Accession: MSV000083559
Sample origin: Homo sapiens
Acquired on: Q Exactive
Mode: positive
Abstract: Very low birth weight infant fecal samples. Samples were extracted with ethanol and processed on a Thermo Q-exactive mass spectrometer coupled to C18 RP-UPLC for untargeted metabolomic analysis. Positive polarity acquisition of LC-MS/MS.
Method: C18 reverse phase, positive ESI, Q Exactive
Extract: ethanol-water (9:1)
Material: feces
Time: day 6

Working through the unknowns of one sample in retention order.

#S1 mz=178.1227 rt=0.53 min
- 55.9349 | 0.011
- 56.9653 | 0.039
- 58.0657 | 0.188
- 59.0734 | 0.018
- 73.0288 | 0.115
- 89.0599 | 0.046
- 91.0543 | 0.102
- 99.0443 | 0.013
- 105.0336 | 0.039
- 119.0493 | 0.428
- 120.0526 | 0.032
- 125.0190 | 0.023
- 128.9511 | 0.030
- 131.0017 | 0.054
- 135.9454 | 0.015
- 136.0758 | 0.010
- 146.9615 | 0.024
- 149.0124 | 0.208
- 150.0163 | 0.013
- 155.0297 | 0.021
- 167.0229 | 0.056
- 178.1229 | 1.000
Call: Mass differences fit C3H9N to 119.0493. C11H16NO+; most likely C11H16NO as [M]+. No structure assigned.
Candidates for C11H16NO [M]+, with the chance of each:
- trimethyl(phenacyl)azanium, C[N+](C)(C)CC(=O)c1ccccc1 (0.50)
- something else (0.50)

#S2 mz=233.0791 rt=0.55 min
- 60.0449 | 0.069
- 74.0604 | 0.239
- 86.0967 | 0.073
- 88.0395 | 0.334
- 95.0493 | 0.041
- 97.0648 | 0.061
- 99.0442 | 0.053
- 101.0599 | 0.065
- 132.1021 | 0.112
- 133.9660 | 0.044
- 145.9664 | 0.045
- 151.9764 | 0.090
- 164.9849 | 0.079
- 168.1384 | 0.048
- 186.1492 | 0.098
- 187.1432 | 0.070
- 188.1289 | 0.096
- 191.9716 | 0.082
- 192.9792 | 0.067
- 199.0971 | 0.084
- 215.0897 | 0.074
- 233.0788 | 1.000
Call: Low-mass fragments fit 88.0395 C3H6NO2+, 86.0967 C5H12N+, 74.0604 C3H8NO+, 60.0449 C2H6NO+. Commonly read as 86.0967 (leucine or isoleucine immonium), though other structures fit. No formula scored well. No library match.

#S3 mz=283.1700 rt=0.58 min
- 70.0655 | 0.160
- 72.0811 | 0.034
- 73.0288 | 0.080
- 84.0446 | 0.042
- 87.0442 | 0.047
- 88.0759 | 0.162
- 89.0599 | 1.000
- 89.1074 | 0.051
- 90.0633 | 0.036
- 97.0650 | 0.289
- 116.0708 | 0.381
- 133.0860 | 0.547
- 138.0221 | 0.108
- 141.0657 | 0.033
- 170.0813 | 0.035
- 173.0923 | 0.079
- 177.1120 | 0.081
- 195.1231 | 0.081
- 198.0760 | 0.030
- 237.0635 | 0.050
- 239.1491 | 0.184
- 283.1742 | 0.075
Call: Low-mass fragments fit 89.1074 C4H13N2+, 89.0599 C4H9O2+, 88.0759 C4H10NO+, 73.0288 C3H5O2+, 70.0655 C4H8N+. Commonly read as 89.0599 (polyethylene glycol unit), 70.0655 (proline immonium), though other structures fit. No formula scored well. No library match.

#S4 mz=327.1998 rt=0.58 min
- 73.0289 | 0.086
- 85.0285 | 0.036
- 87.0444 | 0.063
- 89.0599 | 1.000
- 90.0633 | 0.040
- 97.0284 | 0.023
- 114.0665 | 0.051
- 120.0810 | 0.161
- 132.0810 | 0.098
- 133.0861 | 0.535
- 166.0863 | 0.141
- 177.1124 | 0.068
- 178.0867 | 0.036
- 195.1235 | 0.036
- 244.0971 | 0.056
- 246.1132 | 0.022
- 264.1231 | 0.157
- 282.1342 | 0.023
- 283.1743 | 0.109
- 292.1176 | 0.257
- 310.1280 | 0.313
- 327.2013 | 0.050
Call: Low-mass fragments fit 120.0810 C8H10N+, 89.0599 C4H9O2+, 87.0444 C4H7O2+, 73.0289 C3H5O2+. Commonly read as 120.0810 (phenylalanine immonium), 89.0599 (polyethylene glycol unit), though other structures fit. No formula scored well. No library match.

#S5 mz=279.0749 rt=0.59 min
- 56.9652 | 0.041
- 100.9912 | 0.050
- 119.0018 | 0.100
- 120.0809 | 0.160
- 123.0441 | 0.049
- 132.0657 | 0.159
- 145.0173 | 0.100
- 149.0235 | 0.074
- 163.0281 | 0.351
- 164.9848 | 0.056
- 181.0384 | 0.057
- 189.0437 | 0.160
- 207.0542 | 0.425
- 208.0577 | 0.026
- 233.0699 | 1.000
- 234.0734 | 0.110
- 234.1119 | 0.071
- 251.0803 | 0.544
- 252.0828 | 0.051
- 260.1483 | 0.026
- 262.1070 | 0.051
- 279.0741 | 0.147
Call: Reads as metal adduct ion.

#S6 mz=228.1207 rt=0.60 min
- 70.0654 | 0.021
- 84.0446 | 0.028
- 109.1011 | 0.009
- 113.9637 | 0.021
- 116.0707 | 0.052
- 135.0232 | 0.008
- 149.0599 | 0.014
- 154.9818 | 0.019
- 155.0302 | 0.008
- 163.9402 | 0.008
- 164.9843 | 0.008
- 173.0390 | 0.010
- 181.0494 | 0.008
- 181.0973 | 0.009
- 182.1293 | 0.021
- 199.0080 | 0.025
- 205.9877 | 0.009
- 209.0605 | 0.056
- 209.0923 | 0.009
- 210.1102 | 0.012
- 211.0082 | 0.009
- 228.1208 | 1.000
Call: Mass differences fit H2O to 210.1102. Tentative composition C9H19NNaO4+.

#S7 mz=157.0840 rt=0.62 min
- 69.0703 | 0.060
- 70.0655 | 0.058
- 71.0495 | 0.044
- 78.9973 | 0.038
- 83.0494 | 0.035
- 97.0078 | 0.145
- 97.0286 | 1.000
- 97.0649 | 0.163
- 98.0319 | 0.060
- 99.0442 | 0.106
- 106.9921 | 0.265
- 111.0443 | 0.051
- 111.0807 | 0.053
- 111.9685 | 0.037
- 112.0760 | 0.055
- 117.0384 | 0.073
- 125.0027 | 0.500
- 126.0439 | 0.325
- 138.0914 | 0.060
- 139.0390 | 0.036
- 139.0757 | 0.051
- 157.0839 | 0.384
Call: Tentative composition C6H14NaO3+. Some main peaks are unassigned, so the spectrum may be mixed.

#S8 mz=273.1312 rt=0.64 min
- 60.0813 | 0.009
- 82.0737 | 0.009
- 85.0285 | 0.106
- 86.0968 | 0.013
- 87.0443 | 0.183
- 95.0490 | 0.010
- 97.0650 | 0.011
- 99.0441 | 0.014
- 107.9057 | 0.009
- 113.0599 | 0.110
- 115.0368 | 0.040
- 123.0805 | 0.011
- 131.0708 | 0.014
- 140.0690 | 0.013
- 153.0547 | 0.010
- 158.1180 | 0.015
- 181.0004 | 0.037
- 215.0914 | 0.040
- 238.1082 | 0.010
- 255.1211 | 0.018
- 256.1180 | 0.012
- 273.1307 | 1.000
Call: Tentative composition C11H22NaO6+. Another ion of the same compound would help confirm this.

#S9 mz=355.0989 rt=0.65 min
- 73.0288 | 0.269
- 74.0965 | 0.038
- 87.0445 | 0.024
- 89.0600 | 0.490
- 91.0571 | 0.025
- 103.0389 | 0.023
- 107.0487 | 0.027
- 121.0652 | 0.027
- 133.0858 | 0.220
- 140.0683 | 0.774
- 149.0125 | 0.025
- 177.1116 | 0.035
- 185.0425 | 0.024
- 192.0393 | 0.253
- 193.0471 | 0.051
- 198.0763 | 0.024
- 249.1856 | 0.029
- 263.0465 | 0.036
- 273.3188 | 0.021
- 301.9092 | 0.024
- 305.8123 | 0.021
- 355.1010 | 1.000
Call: Tentative composition C14H20NaO9+.

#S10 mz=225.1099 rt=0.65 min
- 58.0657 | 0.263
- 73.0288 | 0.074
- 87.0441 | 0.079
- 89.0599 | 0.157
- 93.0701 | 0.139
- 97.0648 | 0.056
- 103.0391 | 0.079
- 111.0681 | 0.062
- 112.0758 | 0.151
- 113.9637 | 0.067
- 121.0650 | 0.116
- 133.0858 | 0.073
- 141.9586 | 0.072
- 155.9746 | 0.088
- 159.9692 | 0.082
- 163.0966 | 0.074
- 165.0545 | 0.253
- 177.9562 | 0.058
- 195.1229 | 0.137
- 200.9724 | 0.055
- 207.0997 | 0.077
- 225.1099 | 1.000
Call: Mass differences fit H2O to 207.0997. C10H18NaO4+; most likely C10H18O4 as [M+Na]+. No structure assigned.

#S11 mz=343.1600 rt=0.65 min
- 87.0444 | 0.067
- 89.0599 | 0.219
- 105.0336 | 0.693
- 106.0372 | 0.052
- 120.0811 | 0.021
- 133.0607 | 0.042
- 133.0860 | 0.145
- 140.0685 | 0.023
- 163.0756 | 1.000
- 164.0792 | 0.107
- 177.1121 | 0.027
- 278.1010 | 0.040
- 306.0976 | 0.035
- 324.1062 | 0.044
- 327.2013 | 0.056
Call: Low-mass fragments fit 89.0599 C4H9O2+, 87.0444 C4H7O2+. Commonly read as 89.0599 (polyethylene glycol unit), though other structures fit. No formula scored well. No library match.

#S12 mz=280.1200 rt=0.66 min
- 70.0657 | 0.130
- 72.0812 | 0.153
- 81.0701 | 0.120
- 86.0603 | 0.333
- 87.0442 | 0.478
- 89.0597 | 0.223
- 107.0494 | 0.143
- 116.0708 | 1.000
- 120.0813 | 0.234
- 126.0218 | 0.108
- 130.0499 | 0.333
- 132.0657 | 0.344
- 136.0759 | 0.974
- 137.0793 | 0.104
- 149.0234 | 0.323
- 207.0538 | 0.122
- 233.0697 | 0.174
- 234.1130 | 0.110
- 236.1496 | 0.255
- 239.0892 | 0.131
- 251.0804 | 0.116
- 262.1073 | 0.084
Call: Tentative composition C14H18NO5+. This scan alone may not settle the call.

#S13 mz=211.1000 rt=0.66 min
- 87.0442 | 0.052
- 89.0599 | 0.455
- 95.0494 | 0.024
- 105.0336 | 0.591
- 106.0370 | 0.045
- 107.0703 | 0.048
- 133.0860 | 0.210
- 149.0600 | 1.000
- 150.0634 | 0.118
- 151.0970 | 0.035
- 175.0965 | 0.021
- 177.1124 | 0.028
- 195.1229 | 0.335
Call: Low-mass fragments fit 89.0599 C4H9O2+. Commonly read as 89.0599 (polyethylene glycol unit), though other structures fit. No formula scored well. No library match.

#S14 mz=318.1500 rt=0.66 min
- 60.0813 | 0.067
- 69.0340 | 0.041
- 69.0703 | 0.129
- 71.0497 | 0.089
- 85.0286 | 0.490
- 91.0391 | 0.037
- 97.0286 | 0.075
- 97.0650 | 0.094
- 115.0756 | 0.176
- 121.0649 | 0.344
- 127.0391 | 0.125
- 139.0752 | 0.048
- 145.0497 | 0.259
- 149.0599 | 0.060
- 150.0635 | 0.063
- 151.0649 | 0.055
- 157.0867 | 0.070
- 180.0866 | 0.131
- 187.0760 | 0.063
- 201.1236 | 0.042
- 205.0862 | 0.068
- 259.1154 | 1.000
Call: Low-mass fragments fit 157.0867 C8H13O3+, 85.0286 C4H5O2+, 71.0497 C4H7O+, 69.0703 C5H9+, 60.0813 C3H10N+. Commonly read as 85.0286 (the acylcarnitine marker), though other structures fit. No formula scored well. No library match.

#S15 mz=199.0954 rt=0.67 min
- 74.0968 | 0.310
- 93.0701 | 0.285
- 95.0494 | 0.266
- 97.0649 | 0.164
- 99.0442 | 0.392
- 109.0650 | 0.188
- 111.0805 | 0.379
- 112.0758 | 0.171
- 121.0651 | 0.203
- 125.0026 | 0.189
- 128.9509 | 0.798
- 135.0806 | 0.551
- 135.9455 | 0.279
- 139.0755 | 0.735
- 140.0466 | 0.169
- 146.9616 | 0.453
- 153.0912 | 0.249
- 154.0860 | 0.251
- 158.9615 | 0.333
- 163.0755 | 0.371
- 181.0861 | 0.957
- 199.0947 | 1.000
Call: Mass differences fit H2O to 181.0861, 2 H2O to 163.0755, C2H4O2 to 139.0755, CH2O2 + H2O to 135.0806. Low-mass fragments fit 93.0701 C7H9+. No formula scored well. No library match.

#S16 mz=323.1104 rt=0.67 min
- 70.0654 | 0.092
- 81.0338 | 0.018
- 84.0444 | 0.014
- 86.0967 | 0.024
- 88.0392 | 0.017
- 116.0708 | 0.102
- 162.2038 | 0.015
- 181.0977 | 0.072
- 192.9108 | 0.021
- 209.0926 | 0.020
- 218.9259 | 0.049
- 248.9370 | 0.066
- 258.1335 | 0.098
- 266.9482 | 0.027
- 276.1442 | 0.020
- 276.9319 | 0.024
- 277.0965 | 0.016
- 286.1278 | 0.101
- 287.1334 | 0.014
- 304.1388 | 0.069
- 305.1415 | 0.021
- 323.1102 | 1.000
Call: Low-mass fragments fit 116.0708 C5H10NO2+, 88.0392 C3H6NO2+, 86.0967 C5H12N+, 84.0444 C4H6NO+, 70.0654 C4H8N+. Commonly read as 86.0967 (leucine or isoleucine immonium), 70.0654 (proline immonium), though other structures fit. No formula scored well. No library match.

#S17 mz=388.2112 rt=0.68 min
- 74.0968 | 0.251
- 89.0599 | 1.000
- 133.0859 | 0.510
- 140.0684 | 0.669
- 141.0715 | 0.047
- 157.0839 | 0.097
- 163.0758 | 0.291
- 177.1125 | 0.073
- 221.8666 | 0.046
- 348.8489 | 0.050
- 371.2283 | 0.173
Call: Tentative composition C22H30NO5+. This scan alone may not settle the call.

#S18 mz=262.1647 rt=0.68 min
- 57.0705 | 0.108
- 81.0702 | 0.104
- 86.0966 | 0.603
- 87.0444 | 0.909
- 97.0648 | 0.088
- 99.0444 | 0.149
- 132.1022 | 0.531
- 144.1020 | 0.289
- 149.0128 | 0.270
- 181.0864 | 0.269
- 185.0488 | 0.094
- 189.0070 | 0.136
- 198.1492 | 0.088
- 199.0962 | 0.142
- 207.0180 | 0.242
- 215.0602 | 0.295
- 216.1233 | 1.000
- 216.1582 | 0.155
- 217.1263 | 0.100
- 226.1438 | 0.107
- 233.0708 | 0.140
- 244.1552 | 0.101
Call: Mass differences fit H2O to 244.1552, 2 H2O to 226.1438, CH2O2 to 216.1582, C2H6O to 216.1233. C12H24NO5+; most likely C12H23NO5 as [M+H]+. No structure assigned.

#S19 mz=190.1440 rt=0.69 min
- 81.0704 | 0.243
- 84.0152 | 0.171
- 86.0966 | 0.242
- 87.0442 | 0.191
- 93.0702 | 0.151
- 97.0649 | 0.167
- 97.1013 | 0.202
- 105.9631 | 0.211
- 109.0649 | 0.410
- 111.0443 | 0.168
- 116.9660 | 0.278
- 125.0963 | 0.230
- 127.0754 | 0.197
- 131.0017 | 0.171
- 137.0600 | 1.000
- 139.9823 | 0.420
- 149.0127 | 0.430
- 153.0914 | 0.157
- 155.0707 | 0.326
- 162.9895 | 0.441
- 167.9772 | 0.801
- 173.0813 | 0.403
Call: Tentative composition C9H20NO3+. Some main peaks are unassigned, so the spectrum may be mixed.

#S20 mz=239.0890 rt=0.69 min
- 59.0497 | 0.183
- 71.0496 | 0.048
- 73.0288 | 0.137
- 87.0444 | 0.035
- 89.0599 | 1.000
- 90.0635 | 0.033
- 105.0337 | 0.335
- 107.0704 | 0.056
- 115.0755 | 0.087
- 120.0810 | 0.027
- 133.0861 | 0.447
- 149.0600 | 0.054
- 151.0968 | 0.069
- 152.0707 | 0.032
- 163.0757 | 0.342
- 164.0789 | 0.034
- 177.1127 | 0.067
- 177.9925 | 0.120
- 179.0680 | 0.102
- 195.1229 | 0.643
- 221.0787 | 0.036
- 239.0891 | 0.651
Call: Mass differences fit C2H4O2 to 179.0680. Tentative composition C10H16NaO5+. This scan alone may not settle the call.

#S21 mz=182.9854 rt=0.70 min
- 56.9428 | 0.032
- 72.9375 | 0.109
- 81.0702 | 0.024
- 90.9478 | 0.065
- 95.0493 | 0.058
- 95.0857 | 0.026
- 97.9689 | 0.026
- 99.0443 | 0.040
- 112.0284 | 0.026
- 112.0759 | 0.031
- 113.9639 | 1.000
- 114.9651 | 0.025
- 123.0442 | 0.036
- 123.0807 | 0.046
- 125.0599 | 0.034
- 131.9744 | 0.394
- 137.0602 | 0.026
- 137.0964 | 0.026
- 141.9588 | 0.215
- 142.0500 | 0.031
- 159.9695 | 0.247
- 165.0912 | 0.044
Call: Reads as inorganic or metal-containing ion.

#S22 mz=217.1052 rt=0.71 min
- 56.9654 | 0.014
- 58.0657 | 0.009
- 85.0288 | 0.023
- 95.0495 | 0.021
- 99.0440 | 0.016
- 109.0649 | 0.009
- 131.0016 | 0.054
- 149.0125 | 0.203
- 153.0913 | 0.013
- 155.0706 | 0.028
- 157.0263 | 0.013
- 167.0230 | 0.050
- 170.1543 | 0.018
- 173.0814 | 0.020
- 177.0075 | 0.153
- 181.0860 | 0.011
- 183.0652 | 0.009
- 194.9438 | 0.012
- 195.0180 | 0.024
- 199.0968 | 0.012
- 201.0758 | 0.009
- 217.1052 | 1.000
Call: Tentative composition C9H14N4NaO+. This scan alone may not settle the call.
